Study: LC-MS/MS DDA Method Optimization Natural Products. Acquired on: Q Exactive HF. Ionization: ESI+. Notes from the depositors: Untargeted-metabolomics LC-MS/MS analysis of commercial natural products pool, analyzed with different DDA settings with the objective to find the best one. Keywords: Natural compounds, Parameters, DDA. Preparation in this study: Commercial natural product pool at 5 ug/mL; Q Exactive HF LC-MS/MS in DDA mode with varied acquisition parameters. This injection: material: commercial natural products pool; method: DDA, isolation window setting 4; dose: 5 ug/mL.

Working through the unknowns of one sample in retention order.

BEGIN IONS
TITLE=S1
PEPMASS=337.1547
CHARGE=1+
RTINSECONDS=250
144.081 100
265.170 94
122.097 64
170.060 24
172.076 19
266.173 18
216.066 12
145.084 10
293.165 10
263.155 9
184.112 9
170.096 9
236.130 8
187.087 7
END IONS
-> Ion C20H21N2O3+, likely [M+H]+ of C20H20N2O3; structure open. Confidence 0.73.
Peak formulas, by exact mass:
- 122.097 C8H12N+
- 144.081 C10H10N+
- 170.060 C11H8NO+
- 170.096 C12H12N+
- 172.076 C11H10NO+
- 184.112 C13H14N+
- 187.087 C11H11N2O+
- 216.066 C12H10NO3+
- 263.155 C18H19N2+ (loss of C2H2O3)
- 265.170 C18H21N2+ (loss of C2O3)
- 293.165 C19H21N2O+ (loss of CO2)

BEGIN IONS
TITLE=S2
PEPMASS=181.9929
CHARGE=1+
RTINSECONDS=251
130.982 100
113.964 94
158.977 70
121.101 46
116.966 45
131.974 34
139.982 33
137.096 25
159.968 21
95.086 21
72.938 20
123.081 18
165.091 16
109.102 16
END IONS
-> Reads as inorganic or metal-containing ion. Confidence 0.80.

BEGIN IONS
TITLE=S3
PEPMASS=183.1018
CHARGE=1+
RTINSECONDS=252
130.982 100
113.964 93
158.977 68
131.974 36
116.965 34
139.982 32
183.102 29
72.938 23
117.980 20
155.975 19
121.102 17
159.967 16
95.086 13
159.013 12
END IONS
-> Best ion formula, uncertain: C10H15O3+. Much of the strong signal is not assigned to this ion.

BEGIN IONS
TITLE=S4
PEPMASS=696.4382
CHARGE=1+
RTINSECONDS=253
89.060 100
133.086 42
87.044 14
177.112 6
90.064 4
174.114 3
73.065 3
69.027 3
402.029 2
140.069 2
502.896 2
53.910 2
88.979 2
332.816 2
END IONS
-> Likely HO-PEG15-OH, OCCOCCOCCOCCOCCOCCOCCOCCOCCOCCOCCOCCOCCOCCOCCO (C30H62O16, [M+NH4]+). Class: Organooxygen compounds. Confidence 0.87.
Structure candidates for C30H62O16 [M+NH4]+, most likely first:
- HO-PEG15-OH, OCCOCCOCCOCCOCCOCCOCCOCCOCCOCCOCCOCCOCCOCCOCCO, p=0.87
- not listed, p=0.13
Peak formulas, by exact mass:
- 87.044 C4H7O2+
- 89.060 C4H9O2+ (piece *CCOCCO)
- 133.086 C6H13O3+ (piece *CCOCCOCCO)
- 177.112 C8H17O4+ (piece *CCOCCOCCOCCO)

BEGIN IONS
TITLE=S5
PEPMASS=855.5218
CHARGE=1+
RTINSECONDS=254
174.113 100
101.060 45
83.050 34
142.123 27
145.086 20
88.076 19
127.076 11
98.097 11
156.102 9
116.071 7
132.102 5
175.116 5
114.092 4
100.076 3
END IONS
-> Tentatively C=COC1C(O)CC(=O)OC(C)CC=CC=CC(OC2CCC(N(C)C)C(C)O2)C(C)CC(CC=O)C1OC1OC(C)C(OC2CC(C)(O)C(O)C(C)O2)C(N(C)C)C1O or a related isomer (C44H74N2O14, [M+H]+). Confidence 0.53.
Structure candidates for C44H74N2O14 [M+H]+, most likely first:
- C=COC1C(O)CC(=O)OC(C)CC=CC=CC(OC2CCC(N(C)C)C(C)O2)C(C)CC(CC=O)C1OC1OC(C)C(OC2CC(C)(O)C(O)C(C)O2)C(N(C)C)C1O, p=0.35
- 17-Methylenespiramycin, C=C(C=O)C1CC(C)C(OC2CCC(N(C)C)C(C)O2)C=CC=CCC(C)OC(=O)CC(O)C(OC)C1OC1OC(C)C(OC2CC(C)(O)C(O)C(C)O2)C(N(C)C)C1O, p=0.29
- CC(=O)OC1CC(=O)OC(C)CC=CC=CC(OC2CCC(N(C)C)C(C)O2)C(C)CC(CC=O)C(OC2OC(C)C(OC3CC(C)(O)C(O)C(C)O3)C(N(C)C)C2O)C1, p=0.03
- not listed, p=0.33
Peak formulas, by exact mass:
- 83.050 C5H7O+
- 88.076 C4H10NO+
- 98.097 C6H12N+
- 101.060 C5H9O2+
- 114.092 C6H12NO+
- 116.071 C5H10NO2+
- 127.076 C7H11O2+
- 132.102 C6H14NO2+
- 142.123 C8H16NO+
- 145.086 C7H13O3+
- 156.102 C8H14NO2+
- 174.113 C8H16NO3+

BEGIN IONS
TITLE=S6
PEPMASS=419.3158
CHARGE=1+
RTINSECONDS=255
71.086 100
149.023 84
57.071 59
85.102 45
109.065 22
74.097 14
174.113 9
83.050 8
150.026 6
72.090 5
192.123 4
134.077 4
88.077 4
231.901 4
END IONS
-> Ion C26H43O4+, likely [M+H]+ of C26H42O4; structure open. Class: Benzene and substituted derivatives. Confidence 0.96.
Structure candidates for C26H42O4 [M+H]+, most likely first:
- Diisononyl phthalate, CC(C)CCCCCCOC(=O)c1ccccc1C(=O)OCCCCCCC(C)C, p=0.30
- Bis(3,5,5-trimethylhexyl) phthalate, CC(CCOC(=O)c1ccccc1C(=O)OCCC(C)CC(C)(C)C)CC(C)(C)C, p=0.05
- bis(2,4-dimethylheptyl) benzene-1,2-dicarboxylate, CCCC(C)CC(C)COC(=O)c1ccccc1C(=O)OCC(C)CC(C)CCC, p=0.03
- not listed, p=0.62
Peak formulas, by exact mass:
- 57.071 C4H9+
- 71.086 C5H11+
- 83.050 C5H7O+
- 85.102 C6H13+
- 109.065 C7H9O+
- 149.023 C8H5O3+

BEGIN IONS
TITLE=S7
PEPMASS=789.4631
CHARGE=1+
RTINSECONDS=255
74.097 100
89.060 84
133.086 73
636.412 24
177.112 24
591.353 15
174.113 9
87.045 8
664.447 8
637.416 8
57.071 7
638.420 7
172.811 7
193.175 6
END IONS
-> Fragments with one fitting formula: 174.113 C8H16NO3+, 133.086 C6H13O3+, 89.060 C4H9O2+, 87.045 C4H7O2+. Often a marker: 133.086 (polyethylene glycol unit), 89.060 (polyethylene glycol unit); isomers are possible. No confident formula. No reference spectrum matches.

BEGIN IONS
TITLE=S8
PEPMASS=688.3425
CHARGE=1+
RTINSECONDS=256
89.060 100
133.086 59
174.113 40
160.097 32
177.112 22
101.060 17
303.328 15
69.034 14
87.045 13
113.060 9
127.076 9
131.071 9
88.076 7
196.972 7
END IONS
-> Fragments with one fitting formula: 174.113 C8H16NO3+, 160.097 C7H14NO3+, 133.086 C6H13O3+, 131.071 C6H11O3+, 127.076 C7H11O2+, 113.060 C6H9O2+, 101.060 C5H9O2+, 89.060 C4H9O2+, 88.076 C4H10NO+. Often a marker: 133.086 (polyethylene glycol unit), 89.060 (polyethylene glycol unit); isomers are possible. No confident formula. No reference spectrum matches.

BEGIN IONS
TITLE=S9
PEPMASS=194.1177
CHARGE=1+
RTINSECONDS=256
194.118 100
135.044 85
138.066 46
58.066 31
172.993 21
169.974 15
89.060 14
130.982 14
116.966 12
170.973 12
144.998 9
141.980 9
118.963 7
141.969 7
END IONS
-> Ion C11H16NO2+, likely [M+H]+ of C11H15NO2; structure open.

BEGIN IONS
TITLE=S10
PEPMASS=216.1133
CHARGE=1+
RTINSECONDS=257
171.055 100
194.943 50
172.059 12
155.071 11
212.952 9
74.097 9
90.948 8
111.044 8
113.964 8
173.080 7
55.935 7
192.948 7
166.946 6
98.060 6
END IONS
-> Mass differences fit C2H7N to 171.055. Fragments with one fitting formula: 98.060 C5H8NO+, 74.097 C4H12N+. No confident formula. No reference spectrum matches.

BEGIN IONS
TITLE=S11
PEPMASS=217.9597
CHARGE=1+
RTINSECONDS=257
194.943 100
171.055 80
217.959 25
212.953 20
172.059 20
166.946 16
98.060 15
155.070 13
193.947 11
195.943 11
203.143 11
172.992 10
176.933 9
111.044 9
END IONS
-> Reads as inorganic or metal-containing ion. This scan alone may not settle the call. Confidence 0.78.

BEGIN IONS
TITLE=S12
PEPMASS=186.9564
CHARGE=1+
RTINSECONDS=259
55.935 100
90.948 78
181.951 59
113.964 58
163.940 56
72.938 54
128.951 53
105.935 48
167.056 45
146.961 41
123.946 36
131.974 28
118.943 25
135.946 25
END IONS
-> Reads as inorganic or metal-containing ion. Confidence 0.80.

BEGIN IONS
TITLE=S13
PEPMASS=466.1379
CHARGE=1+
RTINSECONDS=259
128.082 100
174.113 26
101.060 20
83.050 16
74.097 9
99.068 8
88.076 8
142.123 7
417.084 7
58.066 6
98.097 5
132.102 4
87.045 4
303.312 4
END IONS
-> Fragments with one fitting formula: 174.113 C8H16NO3+, 142.123 C8H16NO+, 128.082 C5H10N3O+, 101.060 C5H9O2+, 98.097 C6H12N+, 88.076 C4H10NO+, 83.050 C5H7O+, 74.097 C4H12N+. Tentative formulas, best first: C21H25ClN3O7+ (score 0.34, explains 84%). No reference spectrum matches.

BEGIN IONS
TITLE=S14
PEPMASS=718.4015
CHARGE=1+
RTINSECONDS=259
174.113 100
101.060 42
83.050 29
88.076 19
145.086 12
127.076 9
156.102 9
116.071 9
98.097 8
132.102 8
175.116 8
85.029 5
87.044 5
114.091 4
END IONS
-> Tentatively COC1C(O)CC(=O)OC(C)C(O)C=CC=CC(O)C(C)CC(CC=O)C1OC1OC(C)C(OC2CC(C)(O)C(O)C(C)O2)C(N(C)C)C1O or a related isomer (C35H59NO14, [M+H]+). Class: Organooxygen compounds. Confidence 0.53.
Structure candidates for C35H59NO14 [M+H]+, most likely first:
- COC1C(O)CC(=O)OC(C)C(O)C=CC=CC(O)C(C)CC(CC=O)C1OC1OC(C)C(OC2CC(C)(O)C(O)C(C)O2)C(N(C)C)C1O, p=0.35
- not listed, p=0.65
Peak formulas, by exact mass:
- 83.050 C5H7O+
- 85.029 C4H5O2+
- 87.044 C4H7O2+
- 88.076 C4H10NO+
- 98.097 C6H12N+
- 101.060 C5H9O2+
- 116.071 C5H10NO2+
- 127.076 C7H11O2+
- 132.102 C6H14NO2+
- 145.086 C7H13O3+
- 156.102 C8H14NO2+
- 174.113 C8H16NO3+

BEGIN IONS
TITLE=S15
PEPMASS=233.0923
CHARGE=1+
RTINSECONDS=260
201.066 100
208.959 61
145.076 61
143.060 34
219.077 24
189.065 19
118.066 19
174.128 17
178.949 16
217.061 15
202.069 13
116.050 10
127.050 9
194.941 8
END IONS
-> Best ion formula, uncertain: C12H13N2O3+. This ion alone may not settle the call. Confidence 0.58.
Peak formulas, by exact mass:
- 116.050 C8H6N+
- 118.066 C8H8N+
- 127.050 C5H7N2O2+
- 143.060 C9H7N2+ (loss of C3H6O3)
- 145.076 C9H9N2+ (loss of C3H4O3)
- 189.065 C10H9N2O2+ (loss of C2H4O)
- 201.066 C11H9N2O2+ (loss of CH4O)
- 217.061 C11H9N2O3+ (loss of CH4)
- 219.077 C11H11N2O3+ (loss of CH2)

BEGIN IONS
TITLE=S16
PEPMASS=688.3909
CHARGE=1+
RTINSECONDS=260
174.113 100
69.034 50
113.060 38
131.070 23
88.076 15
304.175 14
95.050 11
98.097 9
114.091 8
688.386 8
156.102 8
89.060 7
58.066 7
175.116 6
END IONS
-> Best ion formula, uncertain: C34H58NO13+. Class: Organooxygen compounds. Confidence 0.89.
Peak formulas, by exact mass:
- 58.066 C3H8N+
- 69.034 C4H5O+
- 88.076 C4H10NO+
- 89.060 C4H9O2+
- 95.050 C6H7O+
- 98.097 C6H12N+
- 113.060 C6H9O2+
- 114.091 C6H12NO+
- 131.070 C6H11O3+
- 156.102 C8H14NO2+
- 174.113 C8H16NO3+
- 304.175 C14H26NO6+
- 688.386 C34H58NO13+ (precursor)

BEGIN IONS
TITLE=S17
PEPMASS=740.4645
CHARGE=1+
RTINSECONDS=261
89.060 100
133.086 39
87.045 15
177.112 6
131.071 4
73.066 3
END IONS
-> Likely HO-PEG16-OH, OCCOCCOCCOCCOCCOCCOCCOCCOCCOCCOCCOCCOCCOCCOCCOCCO (C32H66O17, [M+NH4]+). Class: Organooxygen compounds. Confidence 0.84.
Structure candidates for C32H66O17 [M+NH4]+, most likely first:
- HO-PEG16-OH, OCCOCCOCCOCCOCCOCCOCCOCCOCCOCCOCCOCCOCCOCCOCCOCCO, p=0.84
- not listed, p=0.16
Peak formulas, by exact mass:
- 87.045 C4H7O2+
- 89.060 C4H9O2+ (piece *CCOCCO)
- 133.086 C6H13O3+ (piece *CCOCCOCCO)
- 177.112 C8H17O4+ (piece *CCOCCOCCOCCO)

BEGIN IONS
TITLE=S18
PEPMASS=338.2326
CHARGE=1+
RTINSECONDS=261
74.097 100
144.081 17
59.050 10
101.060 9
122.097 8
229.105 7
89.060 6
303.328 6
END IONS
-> Best ion formula, uncertain: C19H32NO4+. Confidence 0.73.
Peak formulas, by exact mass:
- 59.050 C3H7O+
- 74.097 C4H12N+
- 101.060 C5H9O2+
- 122.097 C8H12N+
- 144.081 C10H10N+

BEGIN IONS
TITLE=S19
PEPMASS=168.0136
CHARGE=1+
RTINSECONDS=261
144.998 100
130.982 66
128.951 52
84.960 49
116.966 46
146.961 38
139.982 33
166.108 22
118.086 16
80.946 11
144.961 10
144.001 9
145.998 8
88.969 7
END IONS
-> Reads as inorganic or metal-containing ion. Confidence 0.80.

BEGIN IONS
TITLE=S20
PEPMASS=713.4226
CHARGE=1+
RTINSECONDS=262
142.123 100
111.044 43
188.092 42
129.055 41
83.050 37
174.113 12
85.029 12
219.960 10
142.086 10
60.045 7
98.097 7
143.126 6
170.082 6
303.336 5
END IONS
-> Ion C36H61N2O12+, likely [M+H]+ of C36H60N2O12; structure open. Confidence 0.76.
Structure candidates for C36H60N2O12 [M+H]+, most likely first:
- COC1C(O)CC(=O)OC(C)CC=CC=CC(OC2CCC(N(C)C)C(C)O2)C(C)CC(CC=O)C1OC1OC(C)C(O)C(NC(C)=O)C1O (in silico), p=0.20
- not listed, p=0.80
Peak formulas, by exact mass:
- 60.045 C2H6NO+
- 83.050 C5H7O+
- 85.029 C4H5O2+
- 98.097 C6H12N+
- 111.044 C6H7O2+
- 129.055 C6H9O3+
- 142.086 C7H12NO2+
- 142.123 C8H16NO+
- 170.082 C8H12NO3+
- 174.113 C8H16NO3+
- 188.092 C8H14NO4+
- 219.960 C4N2O9+•

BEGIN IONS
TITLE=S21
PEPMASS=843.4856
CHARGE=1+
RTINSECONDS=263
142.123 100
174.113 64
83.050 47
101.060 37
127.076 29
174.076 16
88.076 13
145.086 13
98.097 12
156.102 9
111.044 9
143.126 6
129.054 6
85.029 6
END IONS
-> Best ion formula, uncertain: C42H71N2O15+. Confidence 0.90.
Peak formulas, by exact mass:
- 83.050 C5H7O+
- 85.029 C4H5O2+
- 88.076 C4H10NO+
- 98.097 C6H12N+
- 101.060 C5H9O2+
- 111.044 C6H7O2+
- 127.076 C7H11O2+
- 129.054 C6H9O3+
- 142.123 C8H16NO+
- 145.086 C7H13O3+
- 156.102 C8H14NO2+
- 174.076 C7H12NO4+
- 174.113 C8H16NO3+

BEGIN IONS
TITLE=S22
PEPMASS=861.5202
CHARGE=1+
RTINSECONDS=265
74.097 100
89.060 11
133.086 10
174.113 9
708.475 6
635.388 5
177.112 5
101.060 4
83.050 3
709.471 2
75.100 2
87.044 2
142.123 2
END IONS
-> Fragments with one fitting formula: 174.113 C8H16NO3+, 133.086 C6H13O3+, 89.060 C4H9O2+. No confident formula. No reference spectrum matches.

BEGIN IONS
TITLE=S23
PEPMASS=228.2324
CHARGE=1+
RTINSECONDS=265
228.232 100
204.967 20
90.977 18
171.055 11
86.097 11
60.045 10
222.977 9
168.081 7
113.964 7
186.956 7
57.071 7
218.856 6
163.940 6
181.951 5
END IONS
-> Best ion formula, uncertain: C14H30NO+. The call may need more than this one scan.

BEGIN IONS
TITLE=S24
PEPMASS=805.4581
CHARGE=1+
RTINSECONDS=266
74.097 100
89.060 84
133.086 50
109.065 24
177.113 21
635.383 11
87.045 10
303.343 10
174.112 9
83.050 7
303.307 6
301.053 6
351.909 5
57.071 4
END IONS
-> Fragments with one fitting formula: 174.112 C8H16NO3+, 133.086 C6H13O3+, 109.065 C7H9O+, 89.060 C4H9O2+, 83.050 C5H7O+. Often a marker: 133.086 (polyethylene glycol unit), 89.060 (polyethylene glycol unit); isomers are possible. No confident formula. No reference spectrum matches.

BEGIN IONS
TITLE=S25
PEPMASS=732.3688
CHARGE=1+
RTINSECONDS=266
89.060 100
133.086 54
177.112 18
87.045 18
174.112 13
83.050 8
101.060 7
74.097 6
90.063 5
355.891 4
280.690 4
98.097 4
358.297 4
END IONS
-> [M+NH4]+ of C28H58O18S; best candidate, uncertain: O=S(=O)(O)OCCOCCOCCOCCOCCOCCOCCOCCOCCOCCOCCOCCOCCOCCO. Confidence 0.65.
Structure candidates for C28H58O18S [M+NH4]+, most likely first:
- O=S(=O)(O)OCCOCCOCCOCCOCCOCCOCCOCCOCCOCCOCCOCCOCCOCCO, p=0.65
- not listed, p=0.35
Peak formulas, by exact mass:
- 83.050 C5H7O+
- 87.045 C4H7O2+
- 89.060 C4H9O2+
- 101.060 C5H9O2+
- 133.086 C6H13O3+
- 174.112 C8H16NO3+
- 177.112 C8H17O4+

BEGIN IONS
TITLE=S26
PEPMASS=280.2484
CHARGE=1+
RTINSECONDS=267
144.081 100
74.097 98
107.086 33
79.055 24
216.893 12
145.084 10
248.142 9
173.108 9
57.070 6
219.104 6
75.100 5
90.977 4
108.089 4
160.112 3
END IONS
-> No confident formula. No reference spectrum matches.

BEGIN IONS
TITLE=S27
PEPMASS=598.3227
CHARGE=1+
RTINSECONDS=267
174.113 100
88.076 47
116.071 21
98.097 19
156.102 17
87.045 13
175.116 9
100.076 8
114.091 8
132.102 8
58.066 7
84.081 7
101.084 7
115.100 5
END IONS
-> Tentatively COC1C(OC(C)=O)CC(=O)OC(C)CC=CC=CC(=O)C(C)CC(CC=O)C1OC1OC(C)C(O)C(N(C)C)C1O or a related isomer (C30H47NO11, [M+H]+). Class: Organooxygen compounds. Confidence 0.52.
Structure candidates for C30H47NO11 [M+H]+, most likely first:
- COC1C(OC(C)=O)CC(=O)OC(C)CC=CC=CC(=O)C(C)CC(CC=O)C1OC1OC(C)C(O)C(N(C)C)C1O, p=0.41
- not listed, p=0.59
Peak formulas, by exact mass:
- 58.066 C3H8N+
- 84.081 C5H10N+
- 87.045 C4H7O2+
- 88.076 C4H10NO+
- 98.097 C6H12N+
- 100.076 C5H10NO+
- 114.091 C6H12NO+
- 116.071 C5H10NO2+
- 132.102 C6H14NO2+
- 156.102 C8H14NO2+
- 174.113 C8H16NO3+

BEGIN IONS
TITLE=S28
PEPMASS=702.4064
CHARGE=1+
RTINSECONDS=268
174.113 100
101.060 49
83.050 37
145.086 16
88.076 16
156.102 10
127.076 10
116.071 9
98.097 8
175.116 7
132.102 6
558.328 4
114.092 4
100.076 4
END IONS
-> Likely Turimycin, COC1C(O)CC(=O)OC(C)CC=CC=CC(O)C(C)CC(CC=O)C1OC1OC(C)C(OC2CC(C)(O)C(O)C(C)O2)C(N(C)C)C1O (C35H59NO13, [M+H]+). Class: Organooxygen compounds. Confidence 0.78.
Structure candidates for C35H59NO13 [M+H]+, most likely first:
- Turimycin, COC1C(O)CC(=O)OC(C)CC=CC=CC(O)C(C)CC(CC=O)C1OC1OC(C)C(OC2CC(C)(O)C(O)C(C)O2)C(N(C)C)C1O, p=0.78
- not listed, p=0.22
Peak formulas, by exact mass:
- 83.050 C5H7O+
- 88.076 C4H10NO+
- 98.097 C6H12N+
- 101.060 C5H9O2+
- 116.071 C5H10NO2+
- 127.076 C7H11O2+
- 132.102 C6H14NO2+
- 145.086 C7H13O3+ (piece *C1CC(C)(O)C(O)C(C)O1)
- 156.102 C8H14NO2+
- 174.113 C8H16NO3+
- 558.328 C28H48NO10+

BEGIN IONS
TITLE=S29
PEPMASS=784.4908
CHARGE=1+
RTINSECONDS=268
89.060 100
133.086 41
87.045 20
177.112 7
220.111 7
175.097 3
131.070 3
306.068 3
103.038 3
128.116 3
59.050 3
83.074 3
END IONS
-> Likely HO-PEG17-OH, OCCOCCOCCOCCOCCOCCOCCOCCOCCOCCOCCOCCOCCOCCOCCOCCOCCO (C34H70O18, [M+NH4]+). Class: Organooxygen compounds. Confidence 0.87.
Structure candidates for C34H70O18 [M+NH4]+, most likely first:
- HO-PEG17-OH, OCCOCCOCCOCCOCCOCCOCCOCCOCCOCCOCCOCCOCCOCCOCCOCCOCCO, p=0.87
- not listed, p=0.13
Peak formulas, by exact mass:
- 87.045 C4H7O2+
- 89.060 C4H9O2+ (piece *CCOCCO)
- 133.086 C6H13O3+ (piece *CCOCCOCCO)
- 177.112 C8H17O4+ (piece *CCOCCOCCOCCO)
- 220.111 C16H14N+
